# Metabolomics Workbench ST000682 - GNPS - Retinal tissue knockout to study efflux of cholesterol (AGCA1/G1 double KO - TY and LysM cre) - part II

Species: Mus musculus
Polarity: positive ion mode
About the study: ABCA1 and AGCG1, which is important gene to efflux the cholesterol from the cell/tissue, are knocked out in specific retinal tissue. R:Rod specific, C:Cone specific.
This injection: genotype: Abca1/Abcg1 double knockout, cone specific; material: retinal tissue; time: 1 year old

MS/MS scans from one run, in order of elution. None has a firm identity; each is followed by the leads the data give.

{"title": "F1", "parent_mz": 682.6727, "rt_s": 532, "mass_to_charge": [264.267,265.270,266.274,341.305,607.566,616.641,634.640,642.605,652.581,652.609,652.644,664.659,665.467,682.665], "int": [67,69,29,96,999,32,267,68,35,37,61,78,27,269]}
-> Ion formula probably C43H88NO4+. Some main peaks are unassigned, so the spectrum may be mixed.

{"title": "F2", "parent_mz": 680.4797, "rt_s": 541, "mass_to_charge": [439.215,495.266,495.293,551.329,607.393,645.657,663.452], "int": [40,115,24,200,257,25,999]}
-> [M+NH4]+ of C42H63O4P; probably Tris(2,4-di-tert-butylphenyl)phosphate, CC(C)(C)c1ccc(OP(=O)(Oc2ccc(C(C)(C)C)cc2C(C)(C)C)Oc2ccc(C(C)(C)C)cc2C(C)(C)C)c(C(C)(C)C)c1 or a near isomer.
Fragment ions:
  495.266: C30H40O4P+
  551.329: C34H48O4P+
  607.393: C38H56O4P+
  663.452: C42H64O4P+
Possible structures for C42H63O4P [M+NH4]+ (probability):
  Tris(2,4-di-tert-butylphenyl)phosphate, CC(C)(C)c1ccc(OP(=O)(Oc2ccc(C(C)(C)C)cc2C(C)(C)C)Oc2ccc(C(C)(C)C)cc2C(C)(C)C)c(C(C)(C)C)c1: 0.36
  tris(3,5-ditert-butylphenyl) phosphate, CC(C)(C)c1cc(OP(=O)(Oc2cc(C(C)(C)C)cc(C(C)(C)C)c2)Oc2cc(C(C)(C)C)cc(C(C)(C)C)c2)cc(C(C)(C)C)c1: 0.04
  other: 0.60

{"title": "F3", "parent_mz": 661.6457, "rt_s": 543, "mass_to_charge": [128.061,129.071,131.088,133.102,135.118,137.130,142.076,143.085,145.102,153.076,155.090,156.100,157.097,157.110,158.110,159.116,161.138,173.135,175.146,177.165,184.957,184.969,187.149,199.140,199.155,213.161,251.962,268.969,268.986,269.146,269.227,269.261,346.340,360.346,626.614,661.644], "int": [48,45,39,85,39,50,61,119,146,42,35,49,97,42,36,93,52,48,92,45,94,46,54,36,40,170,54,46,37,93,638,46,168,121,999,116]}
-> Small ions: 159.116 C12H15+, 145.102 C11H13+, 143.085 C11H11+, 133.102 C10H13+. No formula scored well. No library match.

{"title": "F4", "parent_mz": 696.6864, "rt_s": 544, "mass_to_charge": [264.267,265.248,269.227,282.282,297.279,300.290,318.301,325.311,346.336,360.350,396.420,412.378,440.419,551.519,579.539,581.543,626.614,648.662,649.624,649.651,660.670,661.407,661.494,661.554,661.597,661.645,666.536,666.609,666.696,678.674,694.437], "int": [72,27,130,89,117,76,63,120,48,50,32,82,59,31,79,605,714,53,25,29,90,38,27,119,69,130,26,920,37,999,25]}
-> Tentatively the lipid Cer 44:0;O3 (C44H89NO4, [M+H]+).

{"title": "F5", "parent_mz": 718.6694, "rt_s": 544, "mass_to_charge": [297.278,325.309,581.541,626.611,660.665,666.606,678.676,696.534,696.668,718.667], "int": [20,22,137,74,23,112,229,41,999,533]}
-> Ion formula probably C44H89NNaO4+. Another ion of the same compound would help confirm this. Some main peaks are unassigned, so the spectrum may be mixed.

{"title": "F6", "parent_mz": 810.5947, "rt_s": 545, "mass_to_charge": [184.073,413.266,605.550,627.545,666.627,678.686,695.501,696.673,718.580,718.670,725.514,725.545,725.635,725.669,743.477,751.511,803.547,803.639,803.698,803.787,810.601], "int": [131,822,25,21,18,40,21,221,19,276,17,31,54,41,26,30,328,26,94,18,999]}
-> Tentatively the lipid PC 36:1 (C44H86NO8P, [M+Na]+). Another ion of the same compound would help confirm this.

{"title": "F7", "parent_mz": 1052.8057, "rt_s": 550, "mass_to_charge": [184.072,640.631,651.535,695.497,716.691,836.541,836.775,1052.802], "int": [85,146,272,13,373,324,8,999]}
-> Tentatively the lipid PC 56:9 (C64H110NO8P, [M+H]+).
Fragment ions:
  184.072: C5H15NO4P+
  716.691: C47H90NO3+
  1052.802: precursor

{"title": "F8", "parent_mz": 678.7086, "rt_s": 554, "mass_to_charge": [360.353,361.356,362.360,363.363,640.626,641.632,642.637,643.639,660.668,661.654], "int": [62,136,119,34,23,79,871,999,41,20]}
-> Likely inorganic or metal-containing ion.

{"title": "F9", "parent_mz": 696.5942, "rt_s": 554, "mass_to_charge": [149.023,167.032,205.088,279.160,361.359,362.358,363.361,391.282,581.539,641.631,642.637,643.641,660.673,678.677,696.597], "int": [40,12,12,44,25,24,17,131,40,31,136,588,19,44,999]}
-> Likely inorganic or metal-containing ion.

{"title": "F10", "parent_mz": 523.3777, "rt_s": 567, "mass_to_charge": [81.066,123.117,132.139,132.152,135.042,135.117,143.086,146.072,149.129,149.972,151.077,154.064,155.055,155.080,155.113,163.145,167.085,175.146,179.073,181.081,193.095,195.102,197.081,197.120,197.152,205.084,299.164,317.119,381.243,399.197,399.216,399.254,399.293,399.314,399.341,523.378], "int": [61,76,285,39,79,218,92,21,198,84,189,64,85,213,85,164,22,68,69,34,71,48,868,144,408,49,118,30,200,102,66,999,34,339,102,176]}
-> Small ions: 143.086 C11H11+, 135.117 C10H15+, 132.139 C7H18NO+, 123.117 C9H15+. No formula scored well. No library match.

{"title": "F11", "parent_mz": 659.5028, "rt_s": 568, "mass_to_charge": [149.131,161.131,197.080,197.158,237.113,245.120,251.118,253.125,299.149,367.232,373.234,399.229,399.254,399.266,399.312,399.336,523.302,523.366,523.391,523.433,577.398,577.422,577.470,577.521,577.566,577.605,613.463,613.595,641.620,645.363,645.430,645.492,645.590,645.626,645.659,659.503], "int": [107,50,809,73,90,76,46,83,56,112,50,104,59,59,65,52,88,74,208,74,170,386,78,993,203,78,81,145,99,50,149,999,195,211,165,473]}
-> Ion formula probably C42H68NaO4+.

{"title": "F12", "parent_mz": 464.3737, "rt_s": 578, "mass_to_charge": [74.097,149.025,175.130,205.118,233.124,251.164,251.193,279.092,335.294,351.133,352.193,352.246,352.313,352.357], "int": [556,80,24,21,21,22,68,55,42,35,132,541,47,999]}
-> Ion formula probably C28H50NO4+. This scan alone may not settle the call.
Fragment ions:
  74.097: C4H12N+
  335.294: C22H39O2+
  352.357: C23H46NO+

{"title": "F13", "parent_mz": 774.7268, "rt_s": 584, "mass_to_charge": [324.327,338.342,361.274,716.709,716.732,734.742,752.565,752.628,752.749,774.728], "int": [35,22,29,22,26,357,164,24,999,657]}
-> Ion formula probably C48H97NNaO4+. Another ion of the same compound would help confirm this. Some main peaks are unassigned, so the spectrum may be mixed.

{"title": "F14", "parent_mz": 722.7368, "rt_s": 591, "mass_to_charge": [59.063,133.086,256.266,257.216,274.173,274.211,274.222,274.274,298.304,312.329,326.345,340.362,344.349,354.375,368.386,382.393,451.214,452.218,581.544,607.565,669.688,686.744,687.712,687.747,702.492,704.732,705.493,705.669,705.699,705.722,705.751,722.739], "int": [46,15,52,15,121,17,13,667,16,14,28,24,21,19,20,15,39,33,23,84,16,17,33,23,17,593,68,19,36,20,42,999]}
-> Tentatively the lipid Cer 47:0;O2 (C47H95NO3, [M+H]+).
Fragment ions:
  274.274: C16H36NO2+
  704.732: C47H94NO2+
  722.739: precursor

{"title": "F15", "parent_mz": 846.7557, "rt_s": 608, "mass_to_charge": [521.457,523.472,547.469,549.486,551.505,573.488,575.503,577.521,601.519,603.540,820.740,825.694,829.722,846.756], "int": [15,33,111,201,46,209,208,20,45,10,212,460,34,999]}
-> Composition C53H100NO6+; not identified further.
Fragment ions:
  523.472: C33H63O4+
  547.469: C35H63O4+
  549.486: C35H65O4+
  551.505: C35H67O4+
  573.488: C37H65O4+
  575.503: C37H67O4+
  577.521: C37H69O4+
  601.519: C39H69O4+
  820.740: C51H98NO6+
  829.722: C53H97O6+
  846.756: precursor

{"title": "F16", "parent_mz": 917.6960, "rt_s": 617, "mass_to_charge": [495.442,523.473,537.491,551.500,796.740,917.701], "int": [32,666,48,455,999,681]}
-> Ion formula probably C57H98KO6+. Another ion of the same compound would help confirm this.
Fragment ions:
  523.473: C33H63O4+
  537.491: C34H65O4+
  551.500: C35H67O4+
  917.701: precursor
